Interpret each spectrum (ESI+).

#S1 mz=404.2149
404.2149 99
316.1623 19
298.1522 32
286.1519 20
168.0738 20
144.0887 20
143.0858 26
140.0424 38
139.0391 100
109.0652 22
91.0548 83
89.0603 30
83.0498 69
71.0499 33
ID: Fragments with one fitting formula: 143.0858 C11H11+, 139.0391 C7H7O3+, 109.0652 C7H9O+, 91.0548 C7H7+, 89.0603 C4H9O2+, 83.0498 C5H7O+. tR 15.9 min.

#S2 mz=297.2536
297.2538 100 C17H33N2O2+ precursor
269.2591 37 C16H33N2O+ (CO lost)
252.2323 36 C16H30NO+ (CH3NO lost)
226.0171 11
224.2374 76 C15H30N+ (C2H3NO2 lost)
181.0492 8
170.1905 81 C11H24N+
143.0857 24 C11H11+
139.0392 24
105.0703 18 C8H9+
84.0814 10 C5H10N+
83.0498 12 C5H7O+
81.0705 11 C6H9+
72.0815 82 C4H10N+
ID: Likely formula C17H32N2O2 ([M+H]+, ion C17H33N2O2+). Likely class: Carboxylic acids and derivatives. tR 16.0 min.

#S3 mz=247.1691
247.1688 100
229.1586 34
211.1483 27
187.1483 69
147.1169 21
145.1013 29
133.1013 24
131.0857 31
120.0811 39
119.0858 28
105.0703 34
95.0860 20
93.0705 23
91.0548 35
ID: Precursor loses H2O to 229.1586, 2 H2O to 211.1483, C2H4O2 to 187.1483. Fragments with one fitting formula: 147.1169 C11H15+, 145.1013 C11H13+, 133.1013 C10H13+, 131.0857 C10H11+, 119.0858 C9H11+, 105.0703 C8H9+, 95.0860 C7H11+, 93.0705 C7H9+, 91.0548 C7H7+. tR 16.0 min.

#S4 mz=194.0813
194.0804 29 C10H12NO3+ precursor
166.0859 11 C9H12NO2+ (CO lost)
152.0704 8 C8H10NO2+ (C2H2O lost)
148.1120 19
144.0292 100
138.0550 44 C7H8NO2+ (C3H4O lost)
135.0442 24 C8H7O2+ (C2H5NO lost)
134.0601 32 C8H8NO+ (C2H4O2 lost)
108.0448 16 C6H6NO+ (C4H6O2 lost)
106.0656 26 C7H8N+ (C3H4O3 lost)
98.0605 30 C5H8NO+ (C5H4O2 lost)
94.0657 13 C6H8N+
82.0657 12 C5H8N+
79.0549 10 C6H7+
ID: Composition C10H12NO3+; not identified further. tR 16.0 min.

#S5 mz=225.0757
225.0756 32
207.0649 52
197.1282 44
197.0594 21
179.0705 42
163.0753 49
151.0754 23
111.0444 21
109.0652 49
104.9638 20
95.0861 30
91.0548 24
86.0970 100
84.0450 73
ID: Precursor loses H2O to 207.0649, CH2O2 to 179.0705, C2H2O3 to 151.0754. Fragments with one fitting formula: 111.0444 C6H7O2+, 109.0652 C7H9O+, 95.0861 C7H11+, 91.0548 C7H7+. tR 15.9 min.

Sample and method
Organism listed for the study: Streptomyces
Instrument: Q Exactive
Run details: genotype: wild type; extract: methanol
Data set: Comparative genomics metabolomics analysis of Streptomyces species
